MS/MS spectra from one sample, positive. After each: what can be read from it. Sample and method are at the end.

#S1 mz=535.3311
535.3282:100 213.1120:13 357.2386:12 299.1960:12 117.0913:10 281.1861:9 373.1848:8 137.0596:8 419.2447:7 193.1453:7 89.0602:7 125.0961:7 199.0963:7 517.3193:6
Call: Fragments with one fitting formula: 117.0913 C6H13O2+, 89.0602 C4H9O2+. Commonly read as 89.0602 (polyethylene glycol unit), though other structures fit. RT 233 s.

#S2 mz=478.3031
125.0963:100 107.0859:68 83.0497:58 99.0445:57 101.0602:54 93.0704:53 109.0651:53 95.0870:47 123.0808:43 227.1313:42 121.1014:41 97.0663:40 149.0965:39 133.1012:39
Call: Ion formula probably C23H44NO9+. RT 239 s.
Peak assignments: 83.0497 C5H7O+; 93.0704 C7H9+; 99.0445 C5H7O2+; 101.0602 C5H9O2+; 107.0859 C8H11+; 109.0651 C7H9O+; 121.1014 C9H13+; 133.1012 C10H13+; 149.0965 C10H13O+; 227.1313 C15H17NO+•

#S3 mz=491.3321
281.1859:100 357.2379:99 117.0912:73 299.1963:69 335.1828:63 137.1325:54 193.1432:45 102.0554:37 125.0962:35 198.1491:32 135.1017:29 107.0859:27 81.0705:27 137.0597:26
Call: Tentative formulas, best first: C24H47N2O8+ (score 0.20, explains 85%). Fragments with one fitting formula: 137.1325 C10H17+, 135.1017 C6H15O3+, 117.0912 C6H13O2+, 107.0859 C8H11+, 102.0554 C4H8NO2+, 81.0705 C6H9+. RT 238 s.

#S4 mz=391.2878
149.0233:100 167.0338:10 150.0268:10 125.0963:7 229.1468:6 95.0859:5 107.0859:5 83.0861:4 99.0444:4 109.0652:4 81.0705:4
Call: Tentative formulas, best first: C21H43O4S+ (score 0.28, explains 78%). Fragments with one fitting formula: 95.0859 C7H11+. RT 235 s.

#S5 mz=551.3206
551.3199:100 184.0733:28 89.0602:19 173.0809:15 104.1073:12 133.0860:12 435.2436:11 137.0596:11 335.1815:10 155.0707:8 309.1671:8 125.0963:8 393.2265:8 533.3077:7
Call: Fragments with one fitting formula: 155.0707 C8H11O3+, 133.0860 C6H13O3+, 104.1073 C5H14NO+, 89.0602 C4H9O2+. Commonly read as 133.0860 (polyethylene glycol unit), 104.1073 (choline), 89.0602 (polyethylene glycol unit), though other structures fit. RT 226 s.

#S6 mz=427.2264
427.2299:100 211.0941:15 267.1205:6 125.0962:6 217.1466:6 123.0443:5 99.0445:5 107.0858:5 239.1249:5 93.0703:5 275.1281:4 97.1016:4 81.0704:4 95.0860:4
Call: Fragments with one fitting formula: 123.0443 C7H7O2+, 107.0858 C8H11+, 99.0445 C5H7O2+, 97.1016 C7H13+, 95.0860 C7H11+, 93.0703 C7H9+, 81.0704 C6H9+. RT 229 s.

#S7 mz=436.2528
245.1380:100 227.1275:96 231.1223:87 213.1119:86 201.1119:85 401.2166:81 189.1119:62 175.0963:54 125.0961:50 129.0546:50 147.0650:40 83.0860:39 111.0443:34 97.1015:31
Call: Ion formula probably C20H38NO9+. RT 227 s.
Peak assignments: 83.0860 C6H11+; 97.1015 C7H13+; 111.0443 C6H7O2+; 129.0546 C6H9O3+; 147.0650 C6H11O4+; 175.0963 C8H15O4+; 189.1119 C9H17O4+; 201.1119 C10H17O4+; 213.1119 C11H17O4+; 227.1275 C12H19O4+; 231.1223 C11H19O5+; 245.1380 C12H21O5+; 401.2166 C20H33O8+ loss of H2O + NH3

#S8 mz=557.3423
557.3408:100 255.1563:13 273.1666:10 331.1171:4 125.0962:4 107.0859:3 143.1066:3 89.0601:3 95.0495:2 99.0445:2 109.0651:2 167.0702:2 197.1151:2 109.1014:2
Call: Fragments with one fitting formula: 109.1014 C8H13+, 109.0651 C7H9O+, 107.0859 C8H11+, 99.0445 C5H7O2+, 95.0495 C6H7O+, 89.0601 C4H9O2+. Commonly read as 89.0601 (polyethylene glycol unit), though other structures fit. RT 236 s.

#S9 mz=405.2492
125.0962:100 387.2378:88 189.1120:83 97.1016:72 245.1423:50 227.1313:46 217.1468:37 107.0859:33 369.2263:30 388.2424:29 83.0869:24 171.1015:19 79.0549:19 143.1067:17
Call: Ion formula probably C20H37O8+. RT 234 s.
Peak assignments: 79.0549 C6H7+; 97.1016 C7H13+; 107.0859 C8H11+; 143.1067 C8H15O2+; 171.1015 C9H15O3+; 189.1120 C9H17O4+; 369.2263 C20H33O6+ loss of 2 H2O; 387.2378 C20H35O7+ loss of H2O

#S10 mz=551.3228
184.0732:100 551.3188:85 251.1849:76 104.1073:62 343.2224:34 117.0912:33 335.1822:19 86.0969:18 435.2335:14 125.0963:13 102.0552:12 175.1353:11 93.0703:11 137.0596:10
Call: Fragments with one fitting formula: 117.0912 C6H13O2+, 104.1073 C5H14NO+, 102.0552 C4H8NO2+, 93.0703 C7H9+, 86.0969 C5H12N+. Commonly read as 104.1073 (choline), though other structures fit. RT 237 s.

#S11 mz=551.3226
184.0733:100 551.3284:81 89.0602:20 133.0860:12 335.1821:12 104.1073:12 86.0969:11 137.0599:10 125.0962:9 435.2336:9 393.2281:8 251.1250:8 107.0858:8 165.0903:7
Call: Fragments with one fitting formula: 133.0860 C6H13O3+, 107.0858 C8H11+, 104.1073 C5H14NO+, 89.0602 C4H9O2+, 86.0969 C5H12N+. Commonly read as 89.0602 (polyethylene glycol unit), though other structures fit. RT 232 s.

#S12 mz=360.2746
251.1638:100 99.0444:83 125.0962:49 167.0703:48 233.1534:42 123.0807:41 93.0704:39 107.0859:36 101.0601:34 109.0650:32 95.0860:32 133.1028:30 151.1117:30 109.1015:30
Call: Ion formula probably C19H38NO5+. This spectrum alone may not be enough to confirm it. RT 233 s.
Peak assignments: 93.0704 C7H9+; 95.0860 C7H11+; 99.0444 C5H7O2+; 101.0601 C5H9O2+; 107.0859 C8H11+; 109.0650 C7H9O+; 109.1015 C8H13+; 151.1117 C10H15O+; 167.0703 C9H11O3+

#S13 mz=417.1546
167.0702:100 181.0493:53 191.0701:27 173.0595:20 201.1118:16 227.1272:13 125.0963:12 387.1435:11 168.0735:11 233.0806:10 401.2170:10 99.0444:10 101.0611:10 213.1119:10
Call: Likely formula C22H24O8 ([M+H]+, ion C22H25O8+). RT 232 s.
Peak assignments: 99.0444 C5H7O2+; 167.0702 C9H11O3+; 173.0595 C11H9O2+; 181.0493 C9H9O4+; 191.0701 C11H11O3+; 201.1118 C10H17O4+; 213.1119 C11H17O4+; 227.1272 C12H19O4+; 233.0806 C13H13O4+; 387.1435 C21H23O7+ loss of CH2O
Ranked candidates: COc1cc(C2OCC3C(c4cc(OC)c5c(c4)OCO5)OCC23)cc(OC)c1O as [M+H]+ (7%); COc1cc(C2OCC3C(c4cc(OC)c(O)c(OC)c4)OCC23)cc(C=O)c1O as [M+H]+ (4%); Ciwujiatone, COc1cc(C(=O)C2COC(c3cc(OC)c(O)c(OC)c3)C2CO)cc(OC)c1O as [M+H-H2O]+ (4%); 1-Acetoxypinoresinol, COc1cc(C2OCC3(OC(C)=O)C(c4ccc(O)c(OC)c4)OCC23)ccc1O as [M+H]+ (4%); something else (81%)

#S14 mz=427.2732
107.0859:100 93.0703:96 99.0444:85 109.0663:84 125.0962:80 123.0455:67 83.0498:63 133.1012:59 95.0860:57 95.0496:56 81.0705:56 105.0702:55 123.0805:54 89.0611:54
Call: Fragments with one fitting formula: 133.1012 C10H13+, 107.0859 C8H11+, 105.0702 C8H9+, 99.0444 C5H7O2+, 95.0860 C7H11+, 95.0496 C6H7O+, 93.0703 C7H9+, 83.0498 C5H7O+, 81.0705 C6H9+. RT 225 s.

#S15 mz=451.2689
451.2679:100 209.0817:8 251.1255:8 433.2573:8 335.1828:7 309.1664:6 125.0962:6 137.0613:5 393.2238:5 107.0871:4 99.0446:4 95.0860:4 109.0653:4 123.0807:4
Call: Fragments with one fitting formula: 109.0653 C7H9O+, 99.0446 C5H7O2+, 95.0860 C7H11+. RT 228 s.

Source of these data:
Source given for the study: environmental samples
MS platform: Q-Exactive
Preparation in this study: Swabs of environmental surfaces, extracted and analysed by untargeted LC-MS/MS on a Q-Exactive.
Sample metadata: material: environmental swab; setting: human habitat
Dataset: MS Human Habitat Group 2
Tags: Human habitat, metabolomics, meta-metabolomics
